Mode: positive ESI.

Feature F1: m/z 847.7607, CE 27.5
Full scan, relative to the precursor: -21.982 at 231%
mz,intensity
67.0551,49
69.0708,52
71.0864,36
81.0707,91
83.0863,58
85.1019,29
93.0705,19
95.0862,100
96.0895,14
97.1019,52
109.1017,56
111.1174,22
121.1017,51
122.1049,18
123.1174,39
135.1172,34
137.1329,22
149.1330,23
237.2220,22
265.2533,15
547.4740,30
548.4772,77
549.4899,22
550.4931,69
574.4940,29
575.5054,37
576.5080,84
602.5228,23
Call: Ion formula probably C53H100NO6+. Eluted at 21.8 min.

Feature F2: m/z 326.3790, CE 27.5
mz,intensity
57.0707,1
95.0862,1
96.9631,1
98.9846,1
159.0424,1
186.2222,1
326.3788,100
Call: Ion formula probably C22H48N+. Eluted at 21.7 min.

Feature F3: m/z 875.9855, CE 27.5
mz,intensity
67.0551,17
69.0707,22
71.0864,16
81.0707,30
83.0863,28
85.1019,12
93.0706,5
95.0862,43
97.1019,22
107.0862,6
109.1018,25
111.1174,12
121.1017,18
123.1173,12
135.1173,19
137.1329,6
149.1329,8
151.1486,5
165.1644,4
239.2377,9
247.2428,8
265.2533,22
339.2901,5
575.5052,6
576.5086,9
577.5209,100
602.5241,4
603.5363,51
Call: Low-mass fragments fit 111.1174 C8H15+, 109.1018 C8H13+, 107.0862 C8H11+, 97.1019 C7H13+, 95.0862 C7H11+, 93.0706 C7H9+, 85.1019 C6H13+, 83.0863 C6H11+, 81.0707 C6H9+, 71.0864 C5H11+, 69.0707 C5H9+, 67.0551 C5H7+. The spectrum may be mixed. Eluted at 21.7 min.

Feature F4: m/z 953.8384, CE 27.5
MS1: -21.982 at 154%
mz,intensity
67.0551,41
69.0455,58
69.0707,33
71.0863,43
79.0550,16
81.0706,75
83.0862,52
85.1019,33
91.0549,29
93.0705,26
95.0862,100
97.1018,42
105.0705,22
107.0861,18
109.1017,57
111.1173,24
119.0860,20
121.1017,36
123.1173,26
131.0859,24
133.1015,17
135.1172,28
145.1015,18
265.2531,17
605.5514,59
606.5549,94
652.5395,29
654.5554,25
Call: Ion formula probably C61H110NO6+. Eluted at 21.7 min.

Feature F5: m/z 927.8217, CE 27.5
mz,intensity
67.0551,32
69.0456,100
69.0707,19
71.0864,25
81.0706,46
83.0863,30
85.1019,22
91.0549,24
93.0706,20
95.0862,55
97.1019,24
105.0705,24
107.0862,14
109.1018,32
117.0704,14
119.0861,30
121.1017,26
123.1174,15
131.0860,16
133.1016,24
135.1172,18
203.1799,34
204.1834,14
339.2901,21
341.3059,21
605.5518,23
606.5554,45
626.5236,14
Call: Ion formula C59H108NO6+; adduct and structure open. Class: Glycerolipids. The selected precursor is its M+1 isotope peak. Eluted at 21.7 min.

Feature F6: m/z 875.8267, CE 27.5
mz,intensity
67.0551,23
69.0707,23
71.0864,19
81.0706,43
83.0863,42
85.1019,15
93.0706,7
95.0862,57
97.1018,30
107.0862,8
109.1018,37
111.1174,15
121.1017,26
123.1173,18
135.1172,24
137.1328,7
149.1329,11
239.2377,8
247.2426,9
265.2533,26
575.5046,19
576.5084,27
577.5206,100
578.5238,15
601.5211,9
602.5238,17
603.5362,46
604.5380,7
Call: Low-mass fragments fit 111.1174 C8H15+, 109.1018 C8H13+, 107.0862 C8H11+, 97.1018 C7H13+, 95.0862 C7H11+, 93.0706 C7H9+, 85.1019 C6H13+, 83.0863 C6H11+, 81.0706 C6H9+, 71.0864 C5H11+, 69.0707 C5H9+, 67.0551 C5H7+. The spectrum may be mixed. Eluted at 21.7 min.

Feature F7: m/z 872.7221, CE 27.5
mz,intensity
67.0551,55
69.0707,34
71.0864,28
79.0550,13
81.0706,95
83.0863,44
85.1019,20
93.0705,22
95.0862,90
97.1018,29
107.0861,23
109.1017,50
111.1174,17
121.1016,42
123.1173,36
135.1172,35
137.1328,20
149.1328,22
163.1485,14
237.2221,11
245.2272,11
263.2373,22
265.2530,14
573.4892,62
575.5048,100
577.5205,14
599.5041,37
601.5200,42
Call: Low-mass fragments fit 163.1485 C12H19+, 111.1174 C8H15+, 109.1017 C8H13+, 107.0861 C8H11+, 97.1018 C7H13+, 95.0862 C7H11+, 93.0705 C7H9+, 85.1019 C6H13+, 83.0863 C6H11+, 81.0706 C6H9+, 79.0550 C6H7+, 71.0864 C5H11+, 69.0707 C5H9+, 67.0551 C5H7+. Eluted at 21.8 min.

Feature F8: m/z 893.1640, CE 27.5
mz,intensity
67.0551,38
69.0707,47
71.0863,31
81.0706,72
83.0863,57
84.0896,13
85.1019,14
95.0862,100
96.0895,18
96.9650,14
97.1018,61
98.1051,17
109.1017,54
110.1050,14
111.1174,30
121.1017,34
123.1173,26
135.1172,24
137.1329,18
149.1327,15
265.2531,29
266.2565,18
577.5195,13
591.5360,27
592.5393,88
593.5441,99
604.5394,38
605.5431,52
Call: Low-mass fragments fit 111.1174 C8H15+, 109.1017 C8H13+, 97.1018 C7H13+, 95.0862 C7H11+, 85.1019 C6H13+, 83.0863 C6H11+, 81.0706 C6H9+, 71.0863 C5H11+, 69.0707 C5H9+, 67.0551 C5H7+. The spectrum may be mixed. Eluted at 21.6 min.

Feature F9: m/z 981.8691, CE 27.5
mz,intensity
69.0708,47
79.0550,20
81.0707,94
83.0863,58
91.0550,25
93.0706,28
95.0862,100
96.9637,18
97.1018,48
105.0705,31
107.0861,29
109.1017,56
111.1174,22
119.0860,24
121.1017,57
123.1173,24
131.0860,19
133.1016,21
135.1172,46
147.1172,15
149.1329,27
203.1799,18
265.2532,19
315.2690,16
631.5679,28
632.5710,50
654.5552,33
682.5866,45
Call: Ion formula probably C63H114NO6+. Eluted at 21.8 min.

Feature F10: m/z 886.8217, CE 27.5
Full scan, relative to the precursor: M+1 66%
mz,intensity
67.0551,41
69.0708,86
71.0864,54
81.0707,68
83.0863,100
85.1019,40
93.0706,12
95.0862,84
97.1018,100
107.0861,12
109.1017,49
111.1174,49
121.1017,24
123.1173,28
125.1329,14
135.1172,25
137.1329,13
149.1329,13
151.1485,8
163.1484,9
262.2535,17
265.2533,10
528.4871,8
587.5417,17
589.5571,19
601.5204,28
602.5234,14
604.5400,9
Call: Ion C57H108NO5+, likely [M+NH4]+ of C57H104O5; structure open. Eluted at 21.8 min.
Fragment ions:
- m/z 601.5204 C39H69O4+
- m/z 589.5571 C39H73O3+
- m/z 587.5417 C39H71O3+
- m/z 265.2533 C18H33O+
- m/z 262.2535 C18H32N+
- m/z 163.1484 C12H19+
- m/z 151.1485 C11H19+
- m/z 125.1329 C9H17+
- m/z 111.1174 C8H15+
- m/z 109.1017 C8H13+
- m/z 107.0861 C8H11+
- m/z 97.1018 C7H13+
- m/z 95.0862 C7H11+
- m/z 93.0706 C7H9+
- m/z 85.1019 C6H13+
- m/z 83.0863 C6H11+
- m/z 81.0707 C6H9+
- m/z 71.0864 C5H11+
- m/z 69.0708 C5H9+
- m/z 67.0551 C5H7+

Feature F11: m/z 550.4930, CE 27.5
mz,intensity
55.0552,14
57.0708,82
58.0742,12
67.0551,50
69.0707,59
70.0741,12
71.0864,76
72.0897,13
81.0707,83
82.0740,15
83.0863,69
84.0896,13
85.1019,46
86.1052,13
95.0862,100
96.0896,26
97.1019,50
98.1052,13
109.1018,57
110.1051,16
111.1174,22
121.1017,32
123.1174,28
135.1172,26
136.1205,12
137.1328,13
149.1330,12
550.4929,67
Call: Ion formula probably C35H65O4+. Eluted at 21.8 min.

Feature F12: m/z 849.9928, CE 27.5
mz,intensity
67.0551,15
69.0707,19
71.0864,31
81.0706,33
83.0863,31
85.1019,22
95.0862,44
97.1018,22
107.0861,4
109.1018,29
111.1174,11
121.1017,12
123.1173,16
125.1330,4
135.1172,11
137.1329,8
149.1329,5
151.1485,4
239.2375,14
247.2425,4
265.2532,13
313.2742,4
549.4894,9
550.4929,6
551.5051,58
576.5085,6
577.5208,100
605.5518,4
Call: Low-mass fragments fit 111.1174 C8H15+, 109.1018 C8H13+, 97.1018 C7H13+, 95.0862 C7H11+, 85.1019 C6H13+, 83.0863 C6H11+, 81.0706 C6H9+, 71.0864 C5H11+, 69.0707 C5H9+, 67.0551 C5H7+. The spectrum may be mixed. Eluted at 21.8 min.

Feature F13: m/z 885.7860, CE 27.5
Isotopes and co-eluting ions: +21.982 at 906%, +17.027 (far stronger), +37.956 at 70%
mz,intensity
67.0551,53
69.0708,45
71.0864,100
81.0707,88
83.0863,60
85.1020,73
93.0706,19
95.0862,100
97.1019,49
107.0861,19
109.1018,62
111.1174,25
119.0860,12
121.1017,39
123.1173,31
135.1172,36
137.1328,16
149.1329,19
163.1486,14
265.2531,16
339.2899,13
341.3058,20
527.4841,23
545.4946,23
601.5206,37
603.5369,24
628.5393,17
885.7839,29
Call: Low-mass fragments fit 163.1486 C12H19+, 119.0860 C9H11+, 111.1174 C8H15+, 109.1018 C8H13+, 107.0861 C8H11+, 97.1019 C7H13+, 95.0862 C7H11+, 93.0706 C7H9+, 85.1020 C6H13+, 83.0863 C6H11+, 81.0707 C6H9+, 71.0864 C5H11+, 69.0708 C5H9+, 67.0551 C5H7+. Eluted at 21.9 min.

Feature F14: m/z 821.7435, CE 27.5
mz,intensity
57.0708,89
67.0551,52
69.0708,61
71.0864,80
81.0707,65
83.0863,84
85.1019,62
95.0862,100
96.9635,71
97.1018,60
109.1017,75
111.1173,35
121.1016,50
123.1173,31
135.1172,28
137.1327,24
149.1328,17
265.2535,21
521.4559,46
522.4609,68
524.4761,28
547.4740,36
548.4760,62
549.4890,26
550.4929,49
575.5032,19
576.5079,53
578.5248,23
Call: Ion formula probably C51H98NO6+. Eluted at 21.8 min.

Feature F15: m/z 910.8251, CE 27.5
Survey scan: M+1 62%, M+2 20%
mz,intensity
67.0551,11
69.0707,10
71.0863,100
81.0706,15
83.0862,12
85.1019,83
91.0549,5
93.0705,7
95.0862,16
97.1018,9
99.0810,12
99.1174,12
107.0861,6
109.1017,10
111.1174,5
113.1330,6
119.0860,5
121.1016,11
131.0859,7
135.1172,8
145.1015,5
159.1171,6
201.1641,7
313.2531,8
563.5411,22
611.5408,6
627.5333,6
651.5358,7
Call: Ion formula probably C59H108NO5+. Eluted at 21.8 min.
Fragment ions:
- m/z 563.5411 C37H71O3+
- m/z 201.1641 C15H21+
- m/z 159.1171 C12H15+
- m/z 145.1015 C11H13+
- m/z 131.0859 C10H11+
- m/z 119.0860 C9H11+
- m/z 113.1330 C8H17+
- m/z 111.1174 C8H15+
- m/z 109.1017 C8H13+
- m/z 107.0861 C8H11+
- m/z 99.1174 C7H15+
- m/z 99.0810 C6H11O+
- m/z 97.1018 C7H13+
- m/z 95.0862 C7H11+
- m/z 93.0705 C7H9+
- m/z 91.0549 C7H7+
- m/z 85.1019 C6H13+
- m/z 83.0862 C6H11+
- m/z 81.0706 C6H9+
- m/z 71.0863 C5H11+
- m/z 69.0707 C5H9+
- m/z 67.0551 C5H7+

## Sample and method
Species: Homo sapiens
Mass spectrometer: Thermo Q Exactive Orbitrap
Preparation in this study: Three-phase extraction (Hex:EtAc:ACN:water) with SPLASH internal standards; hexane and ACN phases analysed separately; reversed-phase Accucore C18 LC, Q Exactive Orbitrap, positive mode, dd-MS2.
Clinical group: healthy
Extract: hexane phase (neutral lipids)
Material: adipose tissue
Sample: extraction phase: HEX; sample source: Gluteal WAT
Study: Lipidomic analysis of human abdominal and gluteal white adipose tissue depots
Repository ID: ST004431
